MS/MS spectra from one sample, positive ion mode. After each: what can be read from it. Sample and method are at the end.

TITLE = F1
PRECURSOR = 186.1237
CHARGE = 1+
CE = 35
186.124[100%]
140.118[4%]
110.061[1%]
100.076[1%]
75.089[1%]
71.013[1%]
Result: Neutral losses: CH2O2 to 140.118. Tentative formulas, best first: C8H16N3O2+ 0.71. Top candidate: [M+H]+ of C8H15N3O2. Under C8H16N3O2+: fragments: 140.118 C7H14N3+, 110.061 C6H8NO+, 100.076 C5H10NO+, 71.013 C3H3O2+. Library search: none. Observed at 17.6 min.

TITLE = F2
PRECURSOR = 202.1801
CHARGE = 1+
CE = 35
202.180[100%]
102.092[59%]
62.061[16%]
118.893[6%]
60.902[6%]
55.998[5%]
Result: Likely formula C11H23NO2 ([M+H]+, ion C11H24NO2+). (p = 0.78). Observed at 17.6 min.
Ranked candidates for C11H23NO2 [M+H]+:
  4-Hydroxy-1-(2-hydroxyethyl)-2,2,6,6-tetramethylpiperidine, CC1(C)CC(O)CC(C)(C)N1CCO: 0.16
  other: 0.84
Fragment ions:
  202.180 C11H24NO2+ precursor
  102.092 C5H12NO+ loss of C6H12O
  62.061 C2H8NO+ loss of C9H16O

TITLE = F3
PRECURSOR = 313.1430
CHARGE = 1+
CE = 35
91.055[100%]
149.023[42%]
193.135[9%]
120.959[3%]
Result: [M+H]+ of C19H20O4; probably Benzyl butyl phthalate, CCCCOC(=O)c1ccccc1C(=O)OCc1ccccc1 or a near isomer. (p = 0.86). Observed at 17.5 min.
Ranked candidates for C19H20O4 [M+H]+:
  Benzyl butyl phthalate, CCCCOC(=O)c1ccccc1C(=O)OCc1ccccc1: 0.86
  other: 0.14
Fragment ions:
  149.023 C8H5O3+ loss of C11H16O
  91.055 C7H7+

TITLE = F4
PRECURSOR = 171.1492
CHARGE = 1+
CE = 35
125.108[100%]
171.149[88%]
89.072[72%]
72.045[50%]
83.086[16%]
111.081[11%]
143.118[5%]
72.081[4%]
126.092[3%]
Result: Likely formula C9H18N2O ([M+H]+, ion C9H19N2O+). (p = 0.85). Observed at 17.6 min.
Fragment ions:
  171.149 C9H19N2O+ precursor
  143.118 C7H15N2O+ loss of C2H4
  125.108 C7H13N2+ loss of C2H6O
  111.081 C7H11O+ loss of C2H8N2
  89.072 C3H9N2O+ loss of C6H10
  83.086 C6H11+ loss of C3H8N2O
  72.045 C3H6NO+ loss of C6H13N

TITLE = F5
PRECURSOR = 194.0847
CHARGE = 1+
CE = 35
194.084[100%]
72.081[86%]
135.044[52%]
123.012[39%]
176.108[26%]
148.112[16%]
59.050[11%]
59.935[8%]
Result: Likely formula C7H17NO4S ([M+H-H2O]+, ion C7H16NO3S+). A better scan would help confirm this. (p = 0.71) The spectrum may be mixed. Observed at 17.7 min.
Ranked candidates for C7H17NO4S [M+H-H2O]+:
  3-[2-hydroxypropyl(methyl)amino]propane-1-sulfonic acid, CC(O)CN(C)CCCS(=O)(=O)O: 0.32
  other: 0.68
Fragment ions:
  194.084 C7H16NO3S+ precursor
  123.012 C3H7O3S+ loss of C4H9N
  72.081 C4H10N+ loss of C3H6O3S
  59.050 C3H7O+ loss of C4H9NO2S

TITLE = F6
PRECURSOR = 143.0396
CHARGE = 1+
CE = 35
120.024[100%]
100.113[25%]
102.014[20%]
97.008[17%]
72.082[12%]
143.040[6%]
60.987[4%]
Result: No confident formula. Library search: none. Observed at 17.4 min.

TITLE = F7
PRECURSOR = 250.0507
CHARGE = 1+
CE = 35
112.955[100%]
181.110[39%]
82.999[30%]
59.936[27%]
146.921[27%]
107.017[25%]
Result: Best ion formula, uncertain: C7H17KNO4S+. Another ion of the same compound would help confirm this. Much of the strong signal is not assigned to this ion. Observed at 17.7 min.

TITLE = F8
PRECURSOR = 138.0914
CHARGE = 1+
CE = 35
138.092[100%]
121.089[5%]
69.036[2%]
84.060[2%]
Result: Best ion formula, uncertain: C8H12NO+. (p = 0.71). Observed at 17.4 min.

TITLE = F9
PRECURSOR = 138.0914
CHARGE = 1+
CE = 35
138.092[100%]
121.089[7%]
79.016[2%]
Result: Likely formula C8H11NO ([M+H]+, ion C8H12NO+). A better scan would help confirm this. (p = 0.73). Observed at 17.8 min.
Ranked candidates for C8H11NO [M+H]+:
  N,N-Dimethylaniline N-oxide, C[N+](C)([O-])c1ccccc1: 0.26
  N-(2,6-dimethylphenyl)hydroxylamine, Cc1cccc(C)c1NO: 0.04
  other: 0.70
Fragment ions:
  138.092 C8H12NO+ precursor
  79.016 C5H3O+ loss of C3H9N

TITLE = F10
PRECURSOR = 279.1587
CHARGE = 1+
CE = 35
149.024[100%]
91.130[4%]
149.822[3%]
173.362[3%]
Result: Likely formula C16H22O4 ([M+H]+, ion C16H23O4+). (p = 0.71). Observed at 17.4 min.
Ranked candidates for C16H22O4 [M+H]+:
  Dibutyl phthalate, CCCCOC(=O)c1ccccc1C(=O)OCCCC: 0.30
  Diisobutyl phthalate, CC(C)COC(=O)c1ccccc1C(=O)OCC(C)C: 0.06
  Octyl hydrogen phthalate, CCCCCCCCOC(=O)c1ccccc1C(=O)O: 0.05
  other: 0.59
Fragment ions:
  149.024 C8H5O3+ loss of C8H18O

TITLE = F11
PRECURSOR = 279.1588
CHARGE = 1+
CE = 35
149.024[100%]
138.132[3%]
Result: [M+H]+ of C16H22O4; a weak lead is Diisobutyl phthalate, CC(C)COC(=O)c1ccccc1C(=O)OCC(C)C or something close to it. (p = 0.52). Observed at 17.7 min.
Ranked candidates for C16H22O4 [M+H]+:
  Dibutyl phthalate, CCCCOC(=O)c1ccccc1C(=O)OCCCC: 0.30
  Diisobutyl phthalate, CC(C)COC(=O)c1ccccc1C(=O)OCC(C)C: 0.11
  MEHP, CCCCC(CC)COC(=O)c1ccccc1C(=O)O: 0.04
  other: 0.55
Fragment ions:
  149.024 C8H5O3+ loss of C8H18O

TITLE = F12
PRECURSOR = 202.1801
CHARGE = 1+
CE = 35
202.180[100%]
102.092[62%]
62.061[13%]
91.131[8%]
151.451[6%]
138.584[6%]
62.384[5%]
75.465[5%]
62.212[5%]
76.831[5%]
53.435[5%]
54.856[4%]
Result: Likely formula C11H23NO2 ([M+H]+, ion C11H24NO2+). (p = 0.83). Observed at 17.3 min.
Fragment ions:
  202.180 C11H24NO2+ precursor
  102.092 C5H12NO+ loss of C6H12O
  62.061 C2H8NO+ loss of C9H16O

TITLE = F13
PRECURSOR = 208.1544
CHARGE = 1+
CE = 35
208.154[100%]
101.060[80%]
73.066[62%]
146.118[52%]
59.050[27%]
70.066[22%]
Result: Best ion formula, uncertain: C9H22NO4+. (p = 0.65). Observed at 17.4 min.
Fragment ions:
  208.154 C9H22NO4+ precursor
  101.060 C5H9O2+ loss of C4H13NO2
  73.066 C4H9O+ loss of C5H13NO3
  59.050 C3H7O+ loss of C6H15NO3

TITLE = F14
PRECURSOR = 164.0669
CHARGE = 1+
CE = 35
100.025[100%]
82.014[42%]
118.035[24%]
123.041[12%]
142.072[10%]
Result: Reads as magnesium adduct ion (MgC6H10N3O+). (p = 0.56). Observed at 17.7 min.

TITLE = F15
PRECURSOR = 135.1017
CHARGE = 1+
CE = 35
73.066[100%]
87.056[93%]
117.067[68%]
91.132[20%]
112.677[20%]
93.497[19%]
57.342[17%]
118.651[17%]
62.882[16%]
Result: [M+H]+ of C6H14O3; a weak lead is 2-(2-Ethoxyethoxy)ethanol, CCOCCOCCO or something close to it. Much of the strong signal is not assigned to this ion. Observed at 17.6 min.

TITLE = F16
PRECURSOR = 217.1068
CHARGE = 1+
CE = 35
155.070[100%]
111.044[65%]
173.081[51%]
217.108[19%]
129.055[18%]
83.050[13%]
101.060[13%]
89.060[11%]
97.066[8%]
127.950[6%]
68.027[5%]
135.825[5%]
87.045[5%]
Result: [M+H]+ of C10H16O5; a weak lead is Lactone G (AA-DEG), O=C1CCCCC(=O)OCCOCCO1 or something close to it. (p = 0.61). Observed at 17.5 min.
Ranked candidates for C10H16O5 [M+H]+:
  Lactone G (AA-DEG), O=C1CCCCC(=O)OCCOCCO1: 0.31
  other: 0.69
Fragment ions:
  217.108 C10H17O5+ precursor
  173.081 C8H13O4+ loss of C2H4O
  155.070 C8H11O3+ loss of C2H6O2
  129.055 C6H9O3+ loss of C4H8O2
  111.044 C6H7O2+ loss of C4H10O3
  101.060 C5H9O2+ loss of C5H8O3
  97.066 C6H9O+ loss of C4H8O4
  89.060 C4H9O2+ loss of C6H8O3
  87.045 C4H7O2+ loss of C6H10O3
  83.050 C5H7O+ loss of C5H10O4

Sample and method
Organism: Mus musculus
MS platform: Thermo Q Exactive Orbitrap
Sample: treatment: IL-2 and IL-15 stimulation; material: primary NK cells from spleen
Dataset: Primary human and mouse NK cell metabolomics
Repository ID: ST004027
